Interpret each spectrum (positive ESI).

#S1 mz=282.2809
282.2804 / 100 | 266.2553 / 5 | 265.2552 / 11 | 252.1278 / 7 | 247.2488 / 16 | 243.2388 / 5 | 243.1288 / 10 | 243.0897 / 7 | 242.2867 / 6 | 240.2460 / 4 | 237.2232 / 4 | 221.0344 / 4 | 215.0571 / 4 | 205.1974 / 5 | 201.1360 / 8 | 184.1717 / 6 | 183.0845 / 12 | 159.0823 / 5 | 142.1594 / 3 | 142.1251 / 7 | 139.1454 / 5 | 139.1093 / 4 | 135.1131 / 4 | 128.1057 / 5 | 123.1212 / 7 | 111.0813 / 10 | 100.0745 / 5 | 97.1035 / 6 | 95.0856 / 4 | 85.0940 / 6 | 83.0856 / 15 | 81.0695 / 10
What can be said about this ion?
Tentative composition C18H36NO+. It comes off at 385 s.

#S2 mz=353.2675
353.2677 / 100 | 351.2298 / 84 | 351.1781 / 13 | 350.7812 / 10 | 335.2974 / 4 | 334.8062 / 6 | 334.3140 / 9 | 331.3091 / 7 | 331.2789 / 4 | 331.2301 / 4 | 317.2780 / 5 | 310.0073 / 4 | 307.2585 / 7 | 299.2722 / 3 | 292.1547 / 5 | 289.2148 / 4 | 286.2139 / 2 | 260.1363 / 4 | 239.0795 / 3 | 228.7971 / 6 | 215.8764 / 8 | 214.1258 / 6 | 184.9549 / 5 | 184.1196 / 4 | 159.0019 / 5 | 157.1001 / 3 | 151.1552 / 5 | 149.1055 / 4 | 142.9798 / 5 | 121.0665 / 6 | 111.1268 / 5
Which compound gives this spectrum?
Tentative composition C19H38NaO4+. This ion alone may not settle the call. It comes off at 385 s.

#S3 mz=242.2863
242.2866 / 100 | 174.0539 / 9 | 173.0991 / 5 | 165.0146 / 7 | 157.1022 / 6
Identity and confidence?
Tentative composition C16H36N+. It comes off at 386 s.

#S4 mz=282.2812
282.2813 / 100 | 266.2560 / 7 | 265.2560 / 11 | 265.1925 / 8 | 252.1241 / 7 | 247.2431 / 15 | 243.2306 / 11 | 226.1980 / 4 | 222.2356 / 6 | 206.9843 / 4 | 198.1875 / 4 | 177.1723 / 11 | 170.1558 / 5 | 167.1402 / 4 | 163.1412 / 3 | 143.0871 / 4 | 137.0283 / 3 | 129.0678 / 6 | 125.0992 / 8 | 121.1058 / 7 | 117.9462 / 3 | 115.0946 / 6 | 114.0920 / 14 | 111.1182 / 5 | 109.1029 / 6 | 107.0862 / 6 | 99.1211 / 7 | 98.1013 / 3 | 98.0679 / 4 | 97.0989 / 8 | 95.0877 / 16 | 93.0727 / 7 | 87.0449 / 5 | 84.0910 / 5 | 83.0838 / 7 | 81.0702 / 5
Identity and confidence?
Tentative composition C18H36NO+. It comes off at 387 s.

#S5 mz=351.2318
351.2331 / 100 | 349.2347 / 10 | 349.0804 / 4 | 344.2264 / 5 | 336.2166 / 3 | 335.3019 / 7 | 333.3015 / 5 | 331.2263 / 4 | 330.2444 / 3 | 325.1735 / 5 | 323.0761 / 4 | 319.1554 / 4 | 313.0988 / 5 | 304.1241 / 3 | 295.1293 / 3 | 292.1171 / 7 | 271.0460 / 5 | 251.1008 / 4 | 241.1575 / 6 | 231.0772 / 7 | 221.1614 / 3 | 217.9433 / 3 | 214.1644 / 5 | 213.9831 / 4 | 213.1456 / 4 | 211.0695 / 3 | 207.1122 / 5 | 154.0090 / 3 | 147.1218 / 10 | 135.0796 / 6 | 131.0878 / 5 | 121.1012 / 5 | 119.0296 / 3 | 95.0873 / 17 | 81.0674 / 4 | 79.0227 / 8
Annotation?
Composition C22H32NaO2+; not identified further. This ion alone may not settle the call. It comes off at 387 s.

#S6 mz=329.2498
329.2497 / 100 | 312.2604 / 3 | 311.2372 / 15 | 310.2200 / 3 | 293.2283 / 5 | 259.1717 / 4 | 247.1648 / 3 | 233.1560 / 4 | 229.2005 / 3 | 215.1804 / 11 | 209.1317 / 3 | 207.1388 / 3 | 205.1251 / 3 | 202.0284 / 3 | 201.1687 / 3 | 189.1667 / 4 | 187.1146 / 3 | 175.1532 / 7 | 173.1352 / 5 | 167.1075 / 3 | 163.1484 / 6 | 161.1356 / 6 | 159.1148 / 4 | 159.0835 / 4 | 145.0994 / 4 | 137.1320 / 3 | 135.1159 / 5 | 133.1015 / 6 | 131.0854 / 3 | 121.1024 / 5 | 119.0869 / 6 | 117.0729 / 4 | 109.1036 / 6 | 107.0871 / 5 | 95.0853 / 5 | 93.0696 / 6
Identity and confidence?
A weak lead: FA 22:6, C22H32O2, [M+H]+. (p = 0.62). It comes off at 387 s.
Fragment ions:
  m/z 93.0696 C7H9+
  m/z 95.0853 C7H11+
  m/z 107.0871 C8H11+
  m/z 119.0869 C9H11+
  m/z 121.1024 C9H13+
  m/z 131.0854 C10H11+
  m/z 133.1015 C10H13+
  m/z 137.1320 C10H17+
  m/z 163.1484 C12H19+
  m/z 167.1075 C10H15O2+
  m/z 207.1388 C13H19O2+
  m/z 215.1804 C16H23+
  m/z 233.1560 C15H21O2+
  m/z 259.1717 C17H23O2+
  m/z 293.2283 C22H29+
  m/z 311.2372 C22H31O+
  m/z 329.2497 C22H33O2+ precursor

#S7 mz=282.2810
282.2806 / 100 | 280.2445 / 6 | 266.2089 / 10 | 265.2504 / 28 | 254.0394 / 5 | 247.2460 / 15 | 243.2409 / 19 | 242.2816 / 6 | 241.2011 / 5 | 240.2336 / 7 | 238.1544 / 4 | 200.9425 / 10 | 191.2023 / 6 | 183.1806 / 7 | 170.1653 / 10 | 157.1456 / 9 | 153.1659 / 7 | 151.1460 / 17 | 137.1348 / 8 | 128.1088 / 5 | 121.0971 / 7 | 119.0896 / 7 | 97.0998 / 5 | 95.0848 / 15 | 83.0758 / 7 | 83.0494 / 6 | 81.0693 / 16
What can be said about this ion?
Tentative composition C18H36NO+. It comes off at 388 s.

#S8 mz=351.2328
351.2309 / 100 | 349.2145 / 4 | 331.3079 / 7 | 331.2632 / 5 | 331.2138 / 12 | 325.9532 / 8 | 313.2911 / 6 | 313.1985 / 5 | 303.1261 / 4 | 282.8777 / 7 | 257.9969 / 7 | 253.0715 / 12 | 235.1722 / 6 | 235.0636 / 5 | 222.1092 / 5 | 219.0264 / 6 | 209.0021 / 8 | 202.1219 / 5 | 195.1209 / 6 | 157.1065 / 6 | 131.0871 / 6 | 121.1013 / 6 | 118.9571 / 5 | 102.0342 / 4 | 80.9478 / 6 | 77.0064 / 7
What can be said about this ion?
Composition C22H32NaO2+; not identified further. This ion alone may not settle the call. It comes off at 389 s.

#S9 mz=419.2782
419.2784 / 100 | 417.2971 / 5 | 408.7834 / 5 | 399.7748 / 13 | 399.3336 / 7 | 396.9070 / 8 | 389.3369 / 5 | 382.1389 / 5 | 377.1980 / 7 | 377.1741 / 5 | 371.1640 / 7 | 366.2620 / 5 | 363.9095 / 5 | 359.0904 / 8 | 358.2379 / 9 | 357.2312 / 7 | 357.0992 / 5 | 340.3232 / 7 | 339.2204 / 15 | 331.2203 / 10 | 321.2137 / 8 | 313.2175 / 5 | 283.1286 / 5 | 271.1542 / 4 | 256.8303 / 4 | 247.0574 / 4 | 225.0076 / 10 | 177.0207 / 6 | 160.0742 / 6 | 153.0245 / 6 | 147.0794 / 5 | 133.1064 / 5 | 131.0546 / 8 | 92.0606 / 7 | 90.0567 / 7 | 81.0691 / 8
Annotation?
Fragments with one fitting formula: 90.0567 C3H8NO2+. No formula scored well. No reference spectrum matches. It comes off at 389 s.

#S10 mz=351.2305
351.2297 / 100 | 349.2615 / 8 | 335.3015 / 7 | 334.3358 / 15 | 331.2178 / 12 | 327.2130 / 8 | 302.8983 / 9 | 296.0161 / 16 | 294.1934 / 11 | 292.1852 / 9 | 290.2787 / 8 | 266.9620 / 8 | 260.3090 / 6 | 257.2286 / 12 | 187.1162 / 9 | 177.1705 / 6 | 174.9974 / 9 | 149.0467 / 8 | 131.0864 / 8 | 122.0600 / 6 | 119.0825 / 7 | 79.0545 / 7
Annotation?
Composition C22H32NaO2+; not identified further. This ion alone may not settle the call. It comes off at 390 s.

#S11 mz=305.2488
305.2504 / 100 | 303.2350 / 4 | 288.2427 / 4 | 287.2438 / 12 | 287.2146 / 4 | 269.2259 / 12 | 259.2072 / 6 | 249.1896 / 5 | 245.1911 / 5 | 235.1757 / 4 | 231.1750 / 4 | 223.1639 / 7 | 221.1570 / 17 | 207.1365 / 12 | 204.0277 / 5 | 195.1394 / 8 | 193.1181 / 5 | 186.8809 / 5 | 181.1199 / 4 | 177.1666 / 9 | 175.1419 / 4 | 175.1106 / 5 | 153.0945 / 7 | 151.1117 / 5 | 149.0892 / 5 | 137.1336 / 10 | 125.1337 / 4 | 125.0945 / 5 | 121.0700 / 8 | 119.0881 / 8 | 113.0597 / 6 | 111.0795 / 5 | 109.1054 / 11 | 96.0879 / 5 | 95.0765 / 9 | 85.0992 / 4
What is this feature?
Composition C20H33O2+; not identified further. It comes off at 392 s.

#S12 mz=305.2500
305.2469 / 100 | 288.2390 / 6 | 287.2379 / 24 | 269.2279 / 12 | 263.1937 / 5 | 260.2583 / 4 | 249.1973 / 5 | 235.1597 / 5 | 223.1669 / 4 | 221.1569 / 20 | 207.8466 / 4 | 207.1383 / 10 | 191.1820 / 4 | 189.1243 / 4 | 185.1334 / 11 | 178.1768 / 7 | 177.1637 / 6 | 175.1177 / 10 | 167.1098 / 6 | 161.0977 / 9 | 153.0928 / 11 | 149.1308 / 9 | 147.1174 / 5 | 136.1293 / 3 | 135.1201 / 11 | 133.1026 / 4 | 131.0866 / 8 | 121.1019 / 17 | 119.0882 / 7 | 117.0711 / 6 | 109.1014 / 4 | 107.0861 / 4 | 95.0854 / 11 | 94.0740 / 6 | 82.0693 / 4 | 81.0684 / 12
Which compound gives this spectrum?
Composition C20H33O2+; not identified further. It comes off at 394 s.

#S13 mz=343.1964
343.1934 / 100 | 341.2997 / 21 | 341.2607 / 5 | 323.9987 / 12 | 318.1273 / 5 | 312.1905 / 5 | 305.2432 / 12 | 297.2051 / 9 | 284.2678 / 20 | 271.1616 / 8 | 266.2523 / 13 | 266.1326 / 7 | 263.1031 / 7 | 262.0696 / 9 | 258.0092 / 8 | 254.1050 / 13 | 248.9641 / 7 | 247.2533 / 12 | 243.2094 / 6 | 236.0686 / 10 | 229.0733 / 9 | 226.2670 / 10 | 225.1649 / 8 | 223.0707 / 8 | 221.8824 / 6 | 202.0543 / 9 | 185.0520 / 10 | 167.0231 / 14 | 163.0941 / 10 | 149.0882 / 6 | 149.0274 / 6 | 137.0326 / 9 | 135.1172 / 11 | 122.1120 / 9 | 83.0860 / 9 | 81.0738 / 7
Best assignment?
Fragments with one fitting formula: 135.1172 C10H15+, 83.0860 C6H11+. No formula scored well. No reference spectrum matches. It comes off at 395 s.

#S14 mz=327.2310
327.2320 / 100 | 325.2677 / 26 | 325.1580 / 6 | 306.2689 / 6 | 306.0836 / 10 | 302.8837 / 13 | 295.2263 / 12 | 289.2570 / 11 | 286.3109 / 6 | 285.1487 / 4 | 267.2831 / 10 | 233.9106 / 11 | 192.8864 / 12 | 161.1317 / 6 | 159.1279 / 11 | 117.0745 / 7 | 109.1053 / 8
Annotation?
Composition C20H32NaO2+; not identified further. This ion alone may not settle the call. Much of the strong signal is not assigned to this ion. It comes off at 396 s.

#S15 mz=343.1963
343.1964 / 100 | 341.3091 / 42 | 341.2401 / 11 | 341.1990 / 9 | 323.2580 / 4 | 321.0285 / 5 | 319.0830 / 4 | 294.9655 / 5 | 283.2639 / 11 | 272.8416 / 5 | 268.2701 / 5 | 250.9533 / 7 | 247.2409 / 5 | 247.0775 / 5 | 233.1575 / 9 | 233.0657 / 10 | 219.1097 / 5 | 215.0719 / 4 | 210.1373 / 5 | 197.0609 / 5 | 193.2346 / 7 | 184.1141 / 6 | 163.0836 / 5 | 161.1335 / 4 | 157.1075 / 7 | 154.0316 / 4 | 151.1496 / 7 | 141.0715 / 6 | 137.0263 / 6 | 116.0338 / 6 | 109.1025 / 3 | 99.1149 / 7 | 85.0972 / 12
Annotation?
Fragments with one fitting formula: 161.1335 C12H17+, 151.1496 C11H19+, 141.0715 C11H9+, 116.0338 C4H6NO3+, 109.1025 C8H13+. No formula scored well. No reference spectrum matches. It comes off at 396 s.

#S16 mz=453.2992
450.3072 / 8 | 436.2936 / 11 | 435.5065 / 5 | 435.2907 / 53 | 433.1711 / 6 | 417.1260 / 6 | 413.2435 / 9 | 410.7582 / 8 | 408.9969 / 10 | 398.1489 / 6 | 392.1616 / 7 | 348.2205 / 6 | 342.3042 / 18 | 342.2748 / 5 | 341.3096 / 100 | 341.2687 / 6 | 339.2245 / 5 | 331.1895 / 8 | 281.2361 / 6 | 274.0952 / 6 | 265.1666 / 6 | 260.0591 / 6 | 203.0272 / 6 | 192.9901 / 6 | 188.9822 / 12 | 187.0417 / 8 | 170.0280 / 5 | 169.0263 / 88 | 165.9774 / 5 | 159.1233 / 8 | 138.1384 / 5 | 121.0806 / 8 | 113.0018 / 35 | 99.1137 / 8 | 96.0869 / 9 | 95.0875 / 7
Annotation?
Tentative composition C22H46O7P+. A better scan would help confirm this. (p = 0.72). It comes off at 397 s.
Fragment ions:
  m/z 169.0263 C4H10O5P+
  m/z 331.1895 C13H32O7P+
  m/z 341.2687 C20H37O4+
  m/z 435.2907 C22H44O6P+

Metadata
Source: Mus musculus
Acquired on: Bruker impact HD (Q-TOF)
Material: fetal brain
Time: embryonic day 17.5
Dataset: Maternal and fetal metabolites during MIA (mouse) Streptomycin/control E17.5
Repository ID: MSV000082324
